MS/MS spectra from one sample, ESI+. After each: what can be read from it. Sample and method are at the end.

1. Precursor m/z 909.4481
- 909.4471;100 = precursor
- 907.5753;6
- 906.4910;4
- 905.5684;4
- 852.4561;3
- 851.4308;4
- 850.4191;9
- 849.4290;9 = C44H65O16+ (H5NaO2 lost)
- 809.5624;8
- 789.4052;8
- 730.3931;7
- 729.3835;7
- 669.3646;13
- 610.3481;3 = C34H51NaO8+•
- 609.3407;12
- 550.3288;5
- 549.3140;10
- 489.2995;4
- 303.2310;5 = C20H31O2+
- 261.2228;3
- 201.1283;3
- 197.1357;4
- 177.1151;7
- 157.1022;3
- 133.1013;5
- 133.0851;6
- 131.0871;4
- 119.0863;5 = C9H11+
Result: Best ion formula, uncertain: C44H70NaO18+. This scan alone may not settle the call. Estimated probability 0.80. Observed at 6.5 min.

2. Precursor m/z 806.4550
- 806.4560;100 = precursor
- 804.5736;39
- 804.5195;22
- 804.4838;27
- 803.5148;23
- 803.0433;25
- 802.5289;29
- 751.3822;78
- 749.4056;30
- 730.4100;36 = C37H62O14+•
- 729.4089;61
- 691.3781;27 = C33H57NO14+•
- 669.3829;21 = C35H57O12+ (C4H11NO4 lost)
- 631.3460;32
- 571.3232;31
- 451.2822;22
- 429.3007;33 = C27H41O4+
- 369.2799;40 = C25H37O2+
- 310.2631;26
- 309.2582;58 = C23H33+
- 241.2162;69 = C15H29O2+
- 239.1796;26 = C18H23+
- 175.1472;28 = C13H19+
- 173.1342;25
- 159.1156;27 = C12H15+
- 133.0865;52
- 121.1009;24 = C9H13+
- 89.0596;29 = C4H9O2+
Result: Best ion formula, uncertain: C39H68NO16+. This scan alone may not settle the call. Estimated probability 0.71. Observed at 6.5 min.

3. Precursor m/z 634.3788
- 634.3773;46 = precursor
- 632.4351;14
- 632.3982;15
- 631.4406;30
- 631.3831;15
- 617.4259;17
- 577.3315;22
- 558.3349;19
- 557.3335;100 = C29H49O10+ (C2H7NO2 lost)
- 555.3454;15
- 519.2940;13 = C29H43O8+ (C2H13NO4 lost)
- 497.3128;38
- 437.2881;16 = C25H41O6+ (C6H15NO6 lost)
- 377.2676;24 = C23H37O4+
- 317.2488;29 = C21H33O2+
- 291.2332;12
- 258.2279;14
- 257.2274;56 = C19H29+
- 247.2074;14
- 201.1627;18 = C15H21+
- 177.1141;12
- 159.1175;23 = C12H15+
- 149.1332;15
- 147.1156;20 = C11H15+
- 133.0848;43
- 131.0830;13
- 119.0858;13 = C9H11+
- 89.0588;41 = C4H9O2+
Result: Best ion formula, uncertain: C31H56NO12+. This ion alone may not settle the call. Estimated probability 0.66. Observed at 6.6 min.

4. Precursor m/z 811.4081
- 811.4107;100 = precursor
- 809.5253;12
- 809.4296;34
- 808.5458;3
- 808.4911;3
- 808.4551;3
- 807.5421;2
- 807.4580;3
- 807.4297;2
- 752.3898;6
- 751.3865;14 = C37H60NaO14+ (C2H4O2 lost)
- 749.4102;7 = C38H62NaO13+ (CH2O3 lost)
- 691.3676;8
- 689.3898;3
- 631.3478;7 = C33H52NaO10+ (C6H12O6 lost)
- 629.3701;2
- 572.3290;2
- 571.3228;6 = C31H48NaO8+
- 511.3051;6 = C29H44NaO6+
- 451.2806;3 = C27H40NaO4+
- 370.2756;2
- 227.2043;2
- 185.1299;2
- 171.1188;2
- 169.0995;2
- 157.1021;2
- 133.0872;2
- 89.0590;2 = C4H9O2+
Result: Best ion formula, uncertain: C39H64NaO16+. This scan alone may not settle the call. Estimated probability 0.77. Observed at 6.6 min.

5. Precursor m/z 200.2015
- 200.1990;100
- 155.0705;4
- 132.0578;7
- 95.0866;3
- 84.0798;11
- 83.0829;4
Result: C12H26NO+; most likely C12H25NO as [M+H]+. No structure assigned. Observed at 6.6 min.

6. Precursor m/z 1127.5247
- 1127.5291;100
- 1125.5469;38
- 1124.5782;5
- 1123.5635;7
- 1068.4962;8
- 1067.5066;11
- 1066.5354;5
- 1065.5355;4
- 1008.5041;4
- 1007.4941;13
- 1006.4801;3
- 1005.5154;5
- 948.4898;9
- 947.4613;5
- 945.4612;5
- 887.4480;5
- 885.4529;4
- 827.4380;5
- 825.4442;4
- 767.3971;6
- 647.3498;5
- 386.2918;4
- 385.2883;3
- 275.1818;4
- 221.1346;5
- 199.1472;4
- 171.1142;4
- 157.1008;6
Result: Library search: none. No confident formula. Neutral losses: C2H4O2 to 1067.5066, C6H12O6 to 947.4613. By mass alone: 157.1008 C12H13+. Observed at 6.6 min.

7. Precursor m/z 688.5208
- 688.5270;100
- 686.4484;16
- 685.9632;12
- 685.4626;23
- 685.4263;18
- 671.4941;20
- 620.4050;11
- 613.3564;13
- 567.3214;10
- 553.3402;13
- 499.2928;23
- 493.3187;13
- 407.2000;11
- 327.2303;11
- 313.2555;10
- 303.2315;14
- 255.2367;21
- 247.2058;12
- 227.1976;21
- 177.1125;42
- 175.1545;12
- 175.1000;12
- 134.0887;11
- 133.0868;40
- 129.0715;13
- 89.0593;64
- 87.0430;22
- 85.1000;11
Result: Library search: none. No confident formula. Neutral losses: NH3 to 671.4941. By mass alone: 89.0593 C4H9O2+, 87.0430 C4H7O2+, 85.1000 C6H13+. Often a marker: 89.0593 (polyethylene glycol unit); isomers are possible. Observed at 6.6 min.

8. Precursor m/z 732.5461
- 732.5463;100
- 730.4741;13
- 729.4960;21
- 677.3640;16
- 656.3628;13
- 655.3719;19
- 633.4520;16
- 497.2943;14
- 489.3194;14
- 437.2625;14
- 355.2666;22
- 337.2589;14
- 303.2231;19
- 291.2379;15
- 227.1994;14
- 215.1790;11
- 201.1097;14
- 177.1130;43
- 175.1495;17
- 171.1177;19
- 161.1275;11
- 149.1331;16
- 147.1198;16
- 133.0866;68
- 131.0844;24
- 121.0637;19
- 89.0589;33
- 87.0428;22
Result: Best ion formula, uncertain: C36H78NO13+. Observed at 6.6 min.

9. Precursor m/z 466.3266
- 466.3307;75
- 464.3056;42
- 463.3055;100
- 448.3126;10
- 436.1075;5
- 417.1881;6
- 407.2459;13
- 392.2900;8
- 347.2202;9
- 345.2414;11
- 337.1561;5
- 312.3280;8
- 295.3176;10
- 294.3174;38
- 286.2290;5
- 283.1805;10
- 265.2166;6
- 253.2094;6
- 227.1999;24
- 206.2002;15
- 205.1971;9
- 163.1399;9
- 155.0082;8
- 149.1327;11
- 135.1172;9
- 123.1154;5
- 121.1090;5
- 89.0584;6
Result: The ion is C23H49NO6P+. This scan alone may not settle the call. Observed at 6.6 min.

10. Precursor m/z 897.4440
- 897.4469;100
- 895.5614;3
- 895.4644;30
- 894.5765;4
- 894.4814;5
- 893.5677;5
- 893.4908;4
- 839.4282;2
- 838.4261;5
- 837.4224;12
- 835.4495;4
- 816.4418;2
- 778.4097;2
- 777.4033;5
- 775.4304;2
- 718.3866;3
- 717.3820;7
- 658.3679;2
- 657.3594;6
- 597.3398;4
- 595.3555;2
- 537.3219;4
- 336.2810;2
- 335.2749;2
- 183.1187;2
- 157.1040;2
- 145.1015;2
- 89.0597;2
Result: Best ion formula, uncertain: C43H70NaO18+. This scan alone may not settle the call. Observed at 6.6 min.

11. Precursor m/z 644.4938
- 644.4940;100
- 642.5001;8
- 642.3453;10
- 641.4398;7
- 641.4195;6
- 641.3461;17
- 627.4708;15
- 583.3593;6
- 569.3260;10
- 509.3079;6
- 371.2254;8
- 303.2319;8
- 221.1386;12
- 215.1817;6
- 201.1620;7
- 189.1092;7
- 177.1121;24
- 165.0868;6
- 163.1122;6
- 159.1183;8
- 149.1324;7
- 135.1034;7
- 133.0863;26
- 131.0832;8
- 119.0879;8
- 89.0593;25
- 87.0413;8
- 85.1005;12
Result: Best ion formula, uncertain: C32H70NO11+. Observed at 6.6 min.

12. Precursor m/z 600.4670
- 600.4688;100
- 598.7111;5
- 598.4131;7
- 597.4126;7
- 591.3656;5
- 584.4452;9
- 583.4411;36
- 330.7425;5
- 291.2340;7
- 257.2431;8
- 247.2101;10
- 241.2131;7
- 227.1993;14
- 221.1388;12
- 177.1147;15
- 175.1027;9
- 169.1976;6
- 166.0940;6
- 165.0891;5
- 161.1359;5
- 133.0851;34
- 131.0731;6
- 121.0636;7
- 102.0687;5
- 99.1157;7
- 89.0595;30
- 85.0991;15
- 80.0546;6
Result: The ion is C30H66NO10+. Observed at 6.6 min.

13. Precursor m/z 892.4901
- 892.4872;100 = precursor
- 890.5155;49
- 888.6124;42
- 837.4266;98
- 835.4393;45
- 816.4509;34 = C41H68O16+•
- 815.4427;35 = C41H67O16+ (C2H7NO2 lost)
- 777.3995;34 = C41H61O14+ (C2H13NO4 lost)
- 775.4253;35 = C42H63O13+ (CH11NO5 lost)
- 717.3815;51
- 695.4046;27 = C30H63O17+ (C13H11NO lost)
- 657.3560;57
- 597.3465;43 = C28H53O13+
- 537.3201;48
- 535.3365;27
- 455.3151;38 = C29H43O4+
- 395.2966;72
- 335.2732;62 = C25H35+
- 325.2747;70 = C20H37O3+
- 227.1976;48
- 213.1643;37 = C16H21+
- 199.1485;32 = C15H19+
- 187.1501;27
- 185.1326;27 = C14H17+
- 177.1122;42
- 171.1168;38 = C13H15+
- 133.0876;42
- 89.0590;33 = C4H9O2+
Result: Best ion formula, uncertain: C43H74NO18+. Estimated probability 0.54. Observed at 6.6 min.

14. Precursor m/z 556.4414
- 556.4432;100 = precursor
- 554.3128;10
- 553.2987;16
- 540.4175;20
- 539.4142;50 = C28H59O9+ (NH3 lost)
- 493.2689;6
- 371.2252;10 = C16H35O9+ (C12H27N lost)
- 317.2475;6
- 315.2691;12
- 301.2737;6 = C18H37O3+
- 259.2480;5
- 257.2245;16 = C19H29+
- 247.2080;8
- 241.2125;5
- 227.2003;8 = C14H27O2+
- 213.2242;6
- 199.1244;5
- 187.1491;6
- 177.1124;16
- 169.1927;6
- 166.0867;5 = C9H12NO2+
- 161.1322;8 = C12H17+
- 155.1010;7
- 133.0854;33
- 124.0796;5
- 99.1161;5 = C7H15+
- 89.0603;25 = C4H9O2+
- 87.0421;15
Result: C28H62NO9+; most likely C28H58O9 as [M+NH4]+. No structure assigned. Estimated probability 0.90. Observed at 6.6 min.
Candidates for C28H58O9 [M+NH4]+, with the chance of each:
  Octaethylene glycol monododecyl ether, CCCCCCCCCCCCOCCOCCOCCOCCOCCOCCOCCOCCO 0.50
  something else 0.50

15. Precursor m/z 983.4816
- 983.4868;100 = precursor
- 981.6409;11
- 981.5018;45
- 980.5244;4
- 979.5408;5
- 979.4818;4
- 924.4686;8
- 923.4597;14 = C45H72NaO18+ (C2H4O2 lost)
- 922.4713;4
- 921.4863;4
- 864.4587;4
- 863.4384;8
- 861.4634;4
- 803.4135;7 = C41H64NaO14+ (C6H12O6 lost)
- 801.4513;3
- 744.4000;4
- 743.3944;10 = C39H60NaO12+
- 741.4097;6 = C31H65O19+
- 684.3707;5
- 683.3815;9
- 624.3620;6 = C35H53NaO8+•
- 623.3571;5
- 563.3413;3
- 183.1195;3
- 173.1321;6 = C13H17+
- 171.1150;4
- 145.1006;3 = C11H13+
- 131.0861;3 = C10H11+
Result: Best ion formula, uncertain: C47H76NaO20+. This scan alone may not settle the call. Estimated probability 0.81. Observed at 6.6 min.

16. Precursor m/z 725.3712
- 725.3744;100 = precursor
- 723.3907;32
- 722.4495;3
- 666.3560;14
- 665.3506;30
- 664.3792;4 = C34H57NaO11+•
- 663.3825;6
- 606.3331;5
- 605.3288;12
- 604.3533;3
- 545.3105;11 = C29H46NaO8+ (C6H12O6 lost)
- 543.3312;6
- 485.2854;11 = C27H42NaO6+
- 425.2655;5 = C25H38NaO4+
- 283.2444;3
- 253.2149;8
- 229.1426;5 = C12H21O4+
- 227.2021;4
- 199.1674;5
- 175.1497;5
- 159.1184;3
- 145.1014;3 = C11H13+
- 133.0884;5
- 131.0859;3 = C10H11+
- 121.1012;3 = C9H13+
- 117.0695;3 = C9H9+
- 109.1038;3
- 89.0611;8
Result: Best ion formula, uncertain: C35H58NaO14+. This scan alone may not settle the call. Estimated probability 0.79. Observed at 6.6 min.

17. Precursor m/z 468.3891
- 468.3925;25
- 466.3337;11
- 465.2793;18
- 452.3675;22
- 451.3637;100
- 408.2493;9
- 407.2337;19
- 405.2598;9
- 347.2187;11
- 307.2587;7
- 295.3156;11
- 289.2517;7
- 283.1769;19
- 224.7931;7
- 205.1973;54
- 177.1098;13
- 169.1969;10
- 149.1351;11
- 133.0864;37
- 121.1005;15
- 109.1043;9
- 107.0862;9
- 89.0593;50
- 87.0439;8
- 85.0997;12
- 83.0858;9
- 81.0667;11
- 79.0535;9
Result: Best ion formula, uncertain: C24H54NO7+. This scan alone may not settle the call. Observed at 6.7 min.

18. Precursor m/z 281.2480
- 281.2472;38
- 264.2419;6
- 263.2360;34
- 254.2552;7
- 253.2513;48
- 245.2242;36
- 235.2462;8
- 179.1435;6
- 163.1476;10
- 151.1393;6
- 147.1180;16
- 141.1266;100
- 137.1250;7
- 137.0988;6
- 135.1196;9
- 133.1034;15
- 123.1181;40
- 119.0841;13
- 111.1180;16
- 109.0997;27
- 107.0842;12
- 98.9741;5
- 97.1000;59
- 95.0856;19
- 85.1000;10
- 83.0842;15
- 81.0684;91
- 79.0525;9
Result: The ion is C18H33O2+. This scan alone may not settle the call. Observed at 6.7 min.

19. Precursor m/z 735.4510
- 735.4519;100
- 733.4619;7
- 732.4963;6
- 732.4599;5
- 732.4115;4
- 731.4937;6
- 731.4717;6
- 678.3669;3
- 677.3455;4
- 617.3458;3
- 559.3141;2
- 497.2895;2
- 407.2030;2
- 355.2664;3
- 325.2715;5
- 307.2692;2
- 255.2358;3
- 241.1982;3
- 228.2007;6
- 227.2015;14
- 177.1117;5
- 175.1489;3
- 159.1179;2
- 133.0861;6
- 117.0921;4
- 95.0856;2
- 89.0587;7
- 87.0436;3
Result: Best ion formula, uncertain: C35H68NaO14+. This ion alone may not settle the call. Observed at 6.7 min.

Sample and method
Organism or sample type: Homo sapiens
Mass spectrometer: maXis
Study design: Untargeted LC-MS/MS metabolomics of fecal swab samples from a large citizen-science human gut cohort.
Material: feces
Extract: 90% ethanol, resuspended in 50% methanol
Dataset: AmericanGut3K dataset
